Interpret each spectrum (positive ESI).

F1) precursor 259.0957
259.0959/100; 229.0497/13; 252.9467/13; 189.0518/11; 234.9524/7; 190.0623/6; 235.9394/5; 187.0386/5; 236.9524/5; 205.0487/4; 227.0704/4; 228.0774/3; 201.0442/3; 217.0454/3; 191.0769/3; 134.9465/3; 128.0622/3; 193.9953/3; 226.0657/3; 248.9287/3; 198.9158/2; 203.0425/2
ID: Best ion formula, uncertain: C15H15O4+. Retention 4.6 min.

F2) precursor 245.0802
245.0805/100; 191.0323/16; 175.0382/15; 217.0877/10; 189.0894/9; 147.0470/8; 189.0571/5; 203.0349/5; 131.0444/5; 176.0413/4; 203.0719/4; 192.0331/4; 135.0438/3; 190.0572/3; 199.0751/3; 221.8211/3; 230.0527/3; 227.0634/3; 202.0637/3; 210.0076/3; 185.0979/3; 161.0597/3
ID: Composition C14H13O4+; not identified further. This scan alone may not settle the call. Retention 4.6 min.

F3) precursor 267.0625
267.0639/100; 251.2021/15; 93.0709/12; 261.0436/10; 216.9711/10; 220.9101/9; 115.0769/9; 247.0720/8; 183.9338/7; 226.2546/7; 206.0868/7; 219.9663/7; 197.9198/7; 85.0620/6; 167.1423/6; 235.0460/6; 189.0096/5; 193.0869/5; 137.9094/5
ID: Best ion formula, uncertain: C14H12NaO4+. Another ion of the same compound would help confirm this. Retention 4.6 min.

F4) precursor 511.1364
267.0621/100 <C14H12NaO4+>; 285.0716/28 <C14H14NaO5+>; 268.0656/13; 286.0784/5; 282.0696/5; 395.0984/4; 265.0838/4; 245.0829/3; 319.0466/2; 308.0877/2; 246.0837/2; 265.0473/2; 509.1312/2; 396.0948/1; 404.1075/1; 285.0399/1; 407.1110/1; 389.1079/1; 243.0301/1; 386.4703/1; 508.1285/1; 395.7318/1
ID: Best ion formula, uncertain: C28H24NaO8+. Retention 4.6 min.

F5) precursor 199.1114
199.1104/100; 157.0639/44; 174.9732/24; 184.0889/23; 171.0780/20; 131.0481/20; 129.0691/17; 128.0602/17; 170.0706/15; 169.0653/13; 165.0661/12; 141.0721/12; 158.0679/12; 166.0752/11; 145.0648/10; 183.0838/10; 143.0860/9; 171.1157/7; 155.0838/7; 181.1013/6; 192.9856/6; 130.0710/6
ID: Composition C14H15O+; not identified further. This scan alone may not settle the call. Retention 4.6 min.

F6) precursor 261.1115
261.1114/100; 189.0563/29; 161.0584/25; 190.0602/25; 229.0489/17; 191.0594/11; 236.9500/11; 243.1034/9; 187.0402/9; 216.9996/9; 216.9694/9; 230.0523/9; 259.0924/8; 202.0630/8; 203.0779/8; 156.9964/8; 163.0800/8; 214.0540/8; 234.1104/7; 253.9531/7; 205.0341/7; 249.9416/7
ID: Likely formula C15H16O4 ([M+H]+, ion C15H17O4+). Retention 4.6 min.

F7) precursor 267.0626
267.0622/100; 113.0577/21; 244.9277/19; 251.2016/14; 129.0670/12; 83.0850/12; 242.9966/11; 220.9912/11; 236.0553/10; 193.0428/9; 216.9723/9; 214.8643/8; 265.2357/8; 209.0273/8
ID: Composition C14H12NaO4+; not identified further. Another ion of the same compound would help confirm this. Retention 4.6 min.

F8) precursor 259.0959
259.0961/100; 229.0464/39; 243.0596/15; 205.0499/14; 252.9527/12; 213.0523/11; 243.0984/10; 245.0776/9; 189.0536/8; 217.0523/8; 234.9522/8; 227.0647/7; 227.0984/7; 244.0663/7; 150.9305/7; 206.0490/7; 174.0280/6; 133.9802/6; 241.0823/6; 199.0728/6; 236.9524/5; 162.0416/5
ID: Composition C15H15O4+; not identified further. Retention 4.6 min.

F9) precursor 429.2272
429.2266/100 <precursor>; 411.2168/97 <C25H31O5+ (H2O lost)>; 305.1897/61 <C22H25O+>; 393.2049/37 <C25H29O4+ (2 H2O lost)>; 323.1971/24; 412.2236/22; 351.1933/21 <C23H27O3+ (C2H6O3 lost)>; 159.0814/19 <C11H11O+>; 171.0802/19 <C12H11O+>; 295.2031/18 <C21H27O+>; 149.0958/17 <C10H13O+>; 324.2015/17; 265.1645/15 <C12H25O6+>; 275.1451/14; 157.1002/14 <C12H13+>; 248.1161/13; 375.1950/13 <C25H27O3+ (3 H2O lost)>; 333.1837/12 <C23H25O2+ (C2H8O4 lost)>; 189.0945/12; 253.1602/12 <C18H21O+>; 350.1891/11; 145.0635/11 <C10H9O+>
ID: Likely formula C25H32O6 ([M+H]+, ion C25H33O6+). Retention 4.7 min.
Ranked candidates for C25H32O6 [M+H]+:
- andilesin A, CC1(C)OC(=O)C=CC2(C)C1CCC13CC4(C)C(=O)C(C)(CC21)C31COC(=O)C1C4O, p=0.07
- Preaustinoid E, C=C1C2(C)CC3C4(C)C=CC(=O)OC(C)(C)C4CCC3(C)C13C(=O)OC(C)C3(O)C2=O, p=0.04
- other, p=0.89

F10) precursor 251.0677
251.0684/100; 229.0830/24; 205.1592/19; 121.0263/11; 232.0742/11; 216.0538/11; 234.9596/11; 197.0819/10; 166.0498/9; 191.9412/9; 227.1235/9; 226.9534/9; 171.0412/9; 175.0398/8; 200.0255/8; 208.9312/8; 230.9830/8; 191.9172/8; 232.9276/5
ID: Composition C14H12NaO3+; not identified further. Another ion of the same compound would help confirm this. Retention 4.7 min.

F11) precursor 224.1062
105.0329/100 <C7H5O+>; 224.1057/54 <precursor>; 199.9971/14; 106.0359/11; 128.9777/4; 170.9623/4; 201.0712/3; 212.0501/3; 178.0206/2; 191.0148/2; 202.0658/2; 81.0693/2; 97.9881/2; 177.0432/2; 167.1056/2; 140.0308/2; 174.9825/2; 188.9720/2; 194.9943/2; 159.9704/2; 164.0456/2; 134.9417/1
ID: Composition C15H14NO+; not identified further. This scan alone may not settle the call. Retention 4.7 min.

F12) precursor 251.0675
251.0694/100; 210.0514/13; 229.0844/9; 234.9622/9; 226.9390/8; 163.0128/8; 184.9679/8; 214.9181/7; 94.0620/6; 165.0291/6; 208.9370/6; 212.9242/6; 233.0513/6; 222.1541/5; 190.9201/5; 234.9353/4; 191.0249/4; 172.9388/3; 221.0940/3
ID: Composition C14H12NaO3+; not identified further. Another ion of the same compound would help confirm this. Retention 4.7 min.

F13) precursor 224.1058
105.0321/100 <C7H5O+>; 224.1055/63 <precursor>; 106.0354/18; 176.9855/10; 199.9976/10; 179.0618/8; 152.9510/7; 197.0561/6; 149.0134/6; 209.0037/5; 85.0600/5; 210.0121/5; 113.9646/4; 134.9408/4; 156.9754/4; 177.0421/4; 191.0024/4; 93.0684/4; 107.0645/3; 136.1185/3; 186.0882/3; 205.1883/3
ID: Composition C15H14NO+; not identified further. This scan alone may not settle the call. Retention 4.7 min.

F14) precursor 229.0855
229.0851/100 <precursor>; 175.0381/52 <C10H7O3+ (C4H6 lost)>; 147.0433/7 <C9H7O2+ (C5H6O lost)>; 201.0524/7; 187.0386/7 <C11H7O3+ (C3H6 lost)>; 174.0556/5; 159.0438/4 <C10H7O2+ (C4H6O lost)>; 186.0526/4; 189.0537/3 <C11H9O3+ (C3H4 lost)>; 210.0905/3; 186.0911/3; 211.0763/2 <C14H11O2+ (H2O lost)>; 213.0747/2; 173.0573/2; 131.0501/2; 176.0412/2; 145.0628/1; 201.0897/1; 187.0711/1; 200.0472/1; 214.0611/1; 155.0830/1
ID: Likely formula C14H12O3 ([M+H]+, ion C14H13O3+). Retention 4.7 min.
Ranked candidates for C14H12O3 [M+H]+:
- Seselin, CC1(C)C=Cc2c(ccc3ccc(=O)oc23)O1, p=0.09
- angenomalin, C=C(C)C1Cc2c(ccc3ccc(=O)oc23)O1, p=0.07
- other, p=0.84

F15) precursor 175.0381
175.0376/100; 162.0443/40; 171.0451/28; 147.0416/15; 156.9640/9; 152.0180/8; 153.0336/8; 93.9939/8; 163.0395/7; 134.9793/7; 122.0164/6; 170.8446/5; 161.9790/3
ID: Best ion formula, uncertain: C10H7O3+. This scan alone may not settle the call. Retention 4.8 min.

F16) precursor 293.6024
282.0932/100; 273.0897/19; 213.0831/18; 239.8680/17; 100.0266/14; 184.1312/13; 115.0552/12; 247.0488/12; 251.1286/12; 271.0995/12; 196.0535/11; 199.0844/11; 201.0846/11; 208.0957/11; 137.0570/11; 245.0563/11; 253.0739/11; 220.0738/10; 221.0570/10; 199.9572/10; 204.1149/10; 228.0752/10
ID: No confident match or formula. Retention 4.8 min.

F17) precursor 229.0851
229.0853/100 <precursor>; 175.0382/33 <C10H7O3+ (C4H6 lost)>; 187.0399/12 <C11H7O3+ (C3H6 lost)>; 147.0421/8; 159.0437/8 <C10H7O2+ (C4H6O lost)>; 131.0462/4; 183.0809/3 <C13H11O+ (CH2O2 lost)>; 187.0702/3; 176.0409/3; 189.0591/3; 201.0505/3; 163.0384/3 <C9H7O3+ (C5H6 lost)>; 153.0706/2 <C12H9+ (C2H4O3 lost)>; 213.0560/2 <C13H9O3+ (CH4 lost)>; 214.0655/2; 102.9642/2; 185.0553/2; 203.7707/2; 204.9786/2; 209.0388/2; 184.0848/2; 155.0925/2
ID: Likely formula C14H12O3 ([M+H]+, ion C14H13O3+). This scan alone may not settle the call. Retention 4.9 min.
Ranked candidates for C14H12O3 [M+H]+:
- Seselin, CC1(C)C=Cc2c(ccc3ccc(=O)oc23)O1, p=0.17
- Xanthyletin, CC1(C)C=Cc2cc3ccc(=O)oc3cc2O1, p=0.10
- other, p=0.73

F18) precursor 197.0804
197.0804/100 <precursor>; 179.0692/36 <C10H11O3+ (H2O lost)>; 151.0744/16 <C9H11O2+ (CH2O2 lost)>; 155.0698/9 <C8H11O3+ (C2H2O lost)>; 174.9699/8; 137.0575/3; 156.9587/3; 161.0393/3; 133.0634/3 <C9H9O+ (CH2O2 + H2O lost)>; 109.0624/3; 170.0552/2; 149.0208/2; 167.0312/2; 182.0444/2; 191.0657/2; 123.0806/1; 152.0799/1; 179.0332/1; 138.9645/1; 173.0471/1; 176.9830/1; 136.0477/1
ID: Likely formula C10H12O4 ([M+H]+, ion C10H13O4+). This scan alone may not settle the call. Retention 4.9 min.
Ranked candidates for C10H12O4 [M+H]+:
- Xanthoxylin, COc1cc(O)c(C(C)=O)c(OC)c1, p=0.29
- 6-[(E)-3-hydroxyprop-1-enyl]-4-methoxy-5-methylpyran-2-one, COc1cc(=O)oc(C=CCO)c1C, p=0.05
- other, p=0.66

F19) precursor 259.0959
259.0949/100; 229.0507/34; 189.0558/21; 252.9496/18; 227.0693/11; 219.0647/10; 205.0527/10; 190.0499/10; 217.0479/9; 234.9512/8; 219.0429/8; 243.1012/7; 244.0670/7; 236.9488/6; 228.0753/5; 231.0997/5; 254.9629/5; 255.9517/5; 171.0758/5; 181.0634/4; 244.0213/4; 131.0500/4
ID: Composition C15H15O4+; not identified further. Retention 4.9 min.

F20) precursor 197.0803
197.0809/100 <precursor>; 179.0706/36 <C10H11O3+ (H2O lost)>; 151.0758/8 <C9H11O2+ (CH2O2 lost)>; 174.9735/6; 180.0767/4; 167.0329/3 <C8H7O4+ (C2H6 lost)>; 170.0476/2; 155.0686/2 <C8H11O3+ (C2H2O lost)>; 133.0603/2; 158.0022/1; 178.9883/1; 119.0472/1; 156.9496/1; 171.0550/1; 182.0514/1; 91.0537/1; 149.0220/1; 153.0940/1; 161.0626/1; 176.9844/1; 179.0263/1; 191.0178/1
ID: Tentatively Xanthoxylin, COc1cc(O)c(C(C)=O)c(OC)c1 (C10H12O4, [M+H]+). Retention 4.9 min.
Ranked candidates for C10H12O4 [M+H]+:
- Xanthoxylin, COc1cc(O)c(C(C)=O)c(OC)c1, p=0.62
- Ebracteolata cpd B, COc1cc(O)c(C)c(O)c1C(C)=O, p=0.05
- COc1cc(O)c(C(C)=O)c(O)c1C, p=0.05
- 2',6'-Dimethoxy-4'-hydroxyacetophenone, COc1cc(O)cc(OC)c1C(C)=O, p=0.03
- other, p=0.25

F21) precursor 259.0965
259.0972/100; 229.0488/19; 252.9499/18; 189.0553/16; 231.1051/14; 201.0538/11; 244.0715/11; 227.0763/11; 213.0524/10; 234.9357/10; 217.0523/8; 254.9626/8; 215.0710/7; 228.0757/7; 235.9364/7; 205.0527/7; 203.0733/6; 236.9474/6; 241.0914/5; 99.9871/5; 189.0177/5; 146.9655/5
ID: Composition C15H15O4+; not identified further. Retention 4.9 min.

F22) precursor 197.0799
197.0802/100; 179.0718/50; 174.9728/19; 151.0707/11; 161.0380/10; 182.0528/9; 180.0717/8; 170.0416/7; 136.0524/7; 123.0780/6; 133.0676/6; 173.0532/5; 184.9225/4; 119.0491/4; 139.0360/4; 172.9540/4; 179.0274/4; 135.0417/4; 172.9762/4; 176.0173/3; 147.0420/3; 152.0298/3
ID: Composition C10H13O4+; not identified further. Retention 4.9 min.

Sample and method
Species: Citrus sinensis
Acquired on: maXis 4G
Study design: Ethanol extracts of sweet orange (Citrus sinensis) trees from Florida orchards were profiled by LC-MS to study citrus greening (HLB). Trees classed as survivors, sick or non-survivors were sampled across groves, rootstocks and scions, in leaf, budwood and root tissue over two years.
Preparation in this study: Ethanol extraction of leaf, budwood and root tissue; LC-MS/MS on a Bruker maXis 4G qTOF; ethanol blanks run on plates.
Run details: extract: ethanol; genotype: rootstock Swingle; strain: Hamlin scion; setting: orchard grove; material: Roots; disease rating: 1.5; health: Survivor
Dataset: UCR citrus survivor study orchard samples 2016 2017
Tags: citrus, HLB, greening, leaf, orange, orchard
